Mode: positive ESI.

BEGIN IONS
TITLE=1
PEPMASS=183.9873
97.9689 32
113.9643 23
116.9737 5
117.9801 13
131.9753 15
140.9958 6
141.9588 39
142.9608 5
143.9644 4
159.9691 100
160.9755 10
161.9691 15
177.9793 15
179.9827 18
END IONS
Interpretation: Reads as inorganic or metal-containing ion. Elutes at 8.8 min.

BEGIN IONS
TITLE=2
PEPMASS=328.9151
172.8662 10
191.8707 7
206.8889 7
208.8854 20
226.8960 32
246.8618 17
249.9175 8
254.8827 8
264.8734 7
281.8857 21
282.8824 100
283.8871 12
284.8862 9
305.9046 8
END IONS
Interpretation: Reads as inorganic or metal-containing ion. Elutes at 8.8 min.

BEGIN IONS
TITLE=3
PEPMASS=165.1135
124.0878 29 C6H10N3+ (loss of C2H3N)
125.0866 6
147.0859 6
165.1136 100 C8H13N4+ precursor
END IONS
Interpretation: Best ion formula, uncertain: C8H13N4+. Elutes at 8.0 min.

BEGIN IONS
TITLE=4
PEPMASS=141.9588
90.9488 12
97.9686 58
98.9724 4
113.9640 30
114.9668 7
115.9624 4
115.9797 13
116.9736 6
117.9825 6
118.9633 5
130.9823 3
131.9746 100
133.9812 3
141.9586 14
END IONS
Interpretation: Reads as inorganic or metal-containing ion. Elutes at 8.8 min.

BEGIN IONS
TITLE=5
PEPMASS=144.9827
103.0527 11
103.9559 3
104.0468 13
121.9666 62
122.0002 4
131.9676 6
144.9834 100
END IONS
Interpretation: Reads as inorganic or metal-containing ion. Elutes at 8.1 min.

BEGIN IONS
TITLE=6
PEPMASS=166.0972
124.0869 19 C6H10N3+ (loss of C2H2O)
124.1046 3
125.0703 3 C6H9N2O+ (loss of C2H3N)
125.0881 5
137.0717 4 C7H9N2O+ (loss of CH3N)
166.0981 100 C8H12N3O+ precursor
END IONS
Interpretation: Ion C8H12N3O+, likely [M+H]+ of C8H11N3O; structure open. Elutes at 3.4 min.
Chance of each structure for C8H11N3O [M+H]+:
CC(=O)Nc1cc(C)cc(N)n1 (in silico) 9%
CC(=O)Nc1ccc(C)c(N)n1 (in silico) 4%
CC(=O)Nc1nc(N)ccc1C (in silico) 4%
none of these 83%

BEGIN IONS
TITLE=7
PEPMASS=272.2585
95.0843 9 C7H11+
101.0809 11
168.0353 6
194.1250 8
217.1567 7
230.2469 10 C14H32NO+ (loss of C2H2O)
254.2487 72 C16H32NO+ (loss of H2O)
254.7520 2
255.1670 9
255.2517 18
256.0002 7
256.2670 5
272.2585 100 C16H34NO2+ precursor
END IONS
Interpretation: Composition C16H34NO2+; not identified further. A better scan would help confirm this. Elutes at 2.5 min.
Chance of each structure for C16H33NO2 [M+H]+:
3-dehydrohexadecasphinganine, CCCCCCCCCCCCCC(=O)C(N)CO 10%
none of these 90%

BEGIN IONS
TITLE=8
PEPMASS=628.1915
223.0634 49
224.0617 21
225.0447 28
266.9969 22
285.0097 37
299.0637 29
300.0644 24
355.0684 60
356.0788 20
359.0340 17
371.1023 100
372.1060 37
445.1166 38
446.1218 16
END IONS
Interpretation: No confident match or formula. Elutes at 3.3 min.

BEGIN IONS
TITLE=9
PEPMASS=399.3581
153.1298 3
167.0662 2
239.0884 3
277.2050 2
283.2686 7
296.2953 100 C19H38NO+
297.0947 2
297.3063 13
298.2988 2
311.3057 3
341.2455 2
367.1268 3
367.2742 2
399.3531 15 C23H47N2O3+ precursor
END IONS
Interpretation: [M+H]+ of C23H46N2O3; probably pendecamaine, CCCCCCCCCCCCCCCC(=O)NCCC[N+](C)(C)CC(=O)[O-] or a near isomer. Likely class: Carboxylic acids and derivatives. A better scan would help confirm this. Elutes at 2.7 min.
Chance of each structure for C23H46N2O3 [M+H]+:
pendecamaine, CCCCCCCCCCCCCCCC(=O)NCCC[N+](C)(C)CC(=O)[O-] 77%
none of these 23%

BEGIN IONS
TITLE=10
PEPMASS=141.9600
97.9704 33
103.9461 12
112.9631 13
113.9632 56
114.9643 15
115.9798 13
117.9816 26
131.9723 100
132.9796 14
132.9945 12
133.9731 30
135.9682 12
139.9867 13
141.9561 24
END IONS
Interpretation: Reads as inorganic or metal-containing ion. Elutes at 4.2 min.

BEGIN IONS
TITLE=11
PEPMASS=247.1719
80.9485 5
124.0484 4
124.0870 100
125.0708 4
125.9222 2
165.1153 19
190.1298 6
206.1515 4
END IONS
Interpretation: Possibly a dimer of the ion at 124.0870. Candidate ion formulas, none certain: C13H27O2S+ (score 0.24, explains 38%). Elutes at 3.9 min.

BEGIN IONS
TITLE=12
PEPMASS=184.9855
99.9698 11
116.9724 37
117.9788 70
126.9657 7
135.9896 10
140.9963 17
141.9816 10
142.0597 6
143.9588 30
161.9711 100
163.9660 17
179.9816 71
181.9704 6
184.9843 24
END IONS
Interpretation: Reads as inorganic or metal-containing ion. Elutes at 8.7 min.

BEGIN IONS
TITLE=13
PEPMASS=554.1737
223.0657 62
255.1102 11
267.0053 11
285.0142 18
297.0830 23
299.0592 17
344.9826 9 C14H7FNaO6S+
355.0692 32
356.0559 12
358.0298 9
371.0997 100
372.1013 30
373.0976 9
552.3541 18
END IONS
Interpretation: Best ion formula, uncertain: C26H30FN3NaO6S+. Elutes at 3.1 min.
Chance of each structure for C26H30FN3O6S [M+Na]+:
Aseripide, CC(C(=O)O)c1cccc(NC(=O)NCC(=O)N2C(C(=O)OC(C)(C)C)CSC2c2ccccc2F)c1 24%
none of these 76%

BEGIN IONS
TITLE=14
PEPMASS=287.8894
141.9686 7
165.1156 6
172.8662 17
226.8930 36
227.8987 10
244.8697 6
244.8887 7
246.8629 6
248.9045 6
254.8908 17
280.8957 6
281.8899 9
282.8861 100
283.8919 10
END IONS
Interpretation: Reads as inorganic or metal-containing ion. A better scan would help confirm this. Elutes at 8.8 min.

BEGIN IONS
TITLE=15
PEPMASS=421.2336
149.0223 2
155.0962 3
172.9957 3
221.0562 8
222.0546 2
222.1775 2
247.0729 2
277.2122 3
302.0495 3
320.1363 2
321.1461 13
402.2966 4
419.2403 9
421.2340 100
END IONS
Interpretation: Best ion formula, uncertain: C18H39NaO7P+. A better scan would help confirm this. Elutes at 2.8 min.

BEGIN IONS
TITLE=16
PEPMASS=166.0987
98.0562 2
124.0872 20 C6H10N3+ (loss of C2H2O)
125.8364 1
148.0849 3
151.0105 5
166.0984 100 C8H12N3O+ precursor
END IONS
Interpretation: Best ion formula, uncertain: C8H12N3O+. A better scan would help confirm this. Elutes at 8.0 min.

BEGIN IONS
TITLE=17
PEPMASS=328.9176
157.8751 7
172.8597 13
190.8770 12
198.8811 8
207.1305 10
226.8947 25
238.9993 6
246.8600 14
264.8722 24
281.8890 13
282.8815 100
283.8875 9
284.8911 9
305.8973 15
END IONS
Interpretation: Reads as inorganic or metal-containing ion. Elutes at 4.3 min.

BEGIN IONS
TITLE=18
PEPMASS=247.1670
80.9485 5
124.0862 100 C6H10N3+
125.0857 10
177.1376 4
189.1069 1
201.0510 7
204.1109 5
205.1039 3
206.1318 4
208.1292 4
228.1151 6
247.1693 37
END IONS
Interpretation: Best ion formula, uncertain: C12H19N6+. A better scan would help confirm this. Elutes at 3.9 min.

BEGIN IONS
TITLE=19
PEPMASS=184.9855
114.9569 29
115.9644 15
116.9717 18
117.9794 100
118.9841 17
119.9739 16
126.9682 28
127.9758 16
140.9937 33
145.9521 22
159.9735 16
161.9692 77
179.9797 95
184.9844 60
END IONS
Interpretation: Reads as inorganic or metal-containing ion. Elutes at 0.8 min.

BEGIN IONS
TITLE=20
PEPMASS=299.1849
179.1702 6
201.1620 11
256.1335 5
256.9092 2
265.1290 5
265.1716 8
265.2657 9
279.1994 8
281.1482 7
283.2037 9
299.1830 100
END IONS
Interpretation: Best ion formula, uncertain: C16H27O5+. Elutes at 2.6 min.

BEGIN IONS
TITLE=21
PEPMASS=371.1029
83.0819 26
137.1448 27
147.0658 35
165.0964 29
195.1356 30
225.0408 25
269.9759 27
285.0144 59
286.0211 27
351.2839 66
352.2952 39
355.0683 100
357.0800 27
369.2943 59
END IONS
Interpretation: Reads as siloxane background ion. A better scan would help confirm this. Elutes at 3.1 min.

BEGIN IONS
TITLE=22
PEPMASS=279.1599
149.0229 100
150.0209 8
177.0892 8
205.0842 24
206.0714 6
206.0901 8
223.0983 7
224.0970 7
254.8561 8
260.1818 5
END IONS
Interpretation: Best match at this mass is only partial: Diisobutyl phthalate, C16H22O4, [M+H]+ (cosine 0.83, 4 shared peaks). Candidate ion formulas, none certain: C16H23O4+ (score 0.54, explains 41%). Top candidate: [M+H]+ of C16H22O4. Under C16H23O4+: fragments: 205.0842 C12H13O3+, 149.0229 C8H5O3+. Elutes at 6.8 min.

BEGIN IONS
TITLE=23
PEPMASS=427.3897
121.1029 2
125.1358 2
215.1430 2
299.0846 1
317.1512 1
323.3311 1
324.3257 100 C21H42NO+
325.3329 18
371.1719 1
425.2846 1
427.3923 23 C25H51N2O3+ precursor
END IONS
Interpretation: Ion C25H51N2O3+, likely [M+H]+ of C25H50N2O3; structure open. Elutes at 2.9 min.
Chance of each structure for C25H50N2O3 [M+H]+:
carboxymethyl-dimethyl-[3-(octadecanoylamino)propyl]azanium, CCCCCCCCCCCCCCCCCC(=O)NCCC[N+](C)(C)CC(=O)[O-] 36%
CC(C)CCCCCCCCCCCCCCC(=O)NCCC[N+](C)(C)CC(=O)[O-] 4%
none of these 60%

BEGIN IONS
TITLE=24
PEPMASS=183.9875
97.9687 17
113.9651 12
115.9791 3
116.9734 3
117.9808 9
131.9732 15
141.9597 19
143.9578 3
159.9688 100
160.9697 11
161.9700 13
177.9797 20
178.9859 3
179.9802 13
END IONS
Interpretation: Reads as inorganic or metal-containing ion. Elutes at 4.3 min.

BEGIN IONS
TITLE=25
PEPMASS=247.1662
107.9726 4
124.0876 100 C6H10N3+
125.0903 6
126.0388 3
148.0899 3
165.1184 3
189.1105 2
202.0631 2
203.1072 2
206.1344 6
247.1669 43 C12H19N6+ precursor
END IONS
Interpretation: Best ion formula, uncertain: C12H19N6+. A better scan would help confirm this. Elutes at 8.5 min.

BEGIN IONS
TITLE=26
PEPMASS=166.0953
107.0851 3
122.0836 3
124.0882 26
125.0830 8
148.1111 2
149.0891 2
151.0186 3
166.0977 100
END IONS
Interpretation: Best ion formula, uncertain: C8H12N3O+. Elutes at 8.3 min.

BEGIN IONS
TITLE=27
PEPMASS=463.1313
167.0592 16 C11H7N2+
223.0662 100
224.0719 31
225.0433 29
281.0552 15
285.0131 14
297.0845 25
298.0840 43
299.0640 71
301.0537 20 C16H9F2NO3+•
355.0797 13 C20H16FO3S+
371.0990 18
429.0884 12 C22H16F3N2O2S+ (loss of CH6O)
429.2568 11
END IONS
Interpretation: Best ion formula, uncertain: C23H22F3N2O3S+. Elutes at 2.9 min.

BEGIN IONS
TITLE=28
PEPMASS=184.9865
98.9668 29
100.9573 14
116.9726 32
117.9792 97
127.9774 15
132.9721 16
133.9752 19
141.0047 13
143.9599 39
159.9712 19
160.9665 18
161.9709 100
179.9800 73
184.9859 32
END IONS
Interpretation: Reads as inorganic or metal-containing ion. Elutes at 4.2 min.

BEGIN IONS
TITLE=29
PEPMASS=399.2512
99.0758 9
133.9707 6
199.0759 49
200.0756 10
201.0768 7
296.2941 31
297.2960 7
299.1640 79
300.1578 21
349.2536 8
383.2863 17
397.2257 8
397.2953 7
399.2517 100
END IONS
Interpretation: Best ion formula, uncertain: C18H40O7P+. Elutes at 2.8 min.

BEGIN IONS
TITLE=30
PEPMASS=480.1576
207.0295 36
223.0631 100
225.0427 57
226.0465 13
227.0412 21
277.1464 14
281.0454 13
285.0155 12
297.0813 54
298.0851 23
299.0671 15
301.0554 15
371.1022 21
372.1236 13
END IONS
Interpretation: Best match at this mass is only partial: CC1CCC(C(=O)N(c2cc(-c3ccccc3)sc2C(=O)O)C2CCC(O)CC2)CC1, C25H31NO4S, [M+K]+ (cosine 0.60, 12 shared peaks). Elutes at 2.9 min.

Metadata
Instrument: maXis
Run details: run type: blank
Data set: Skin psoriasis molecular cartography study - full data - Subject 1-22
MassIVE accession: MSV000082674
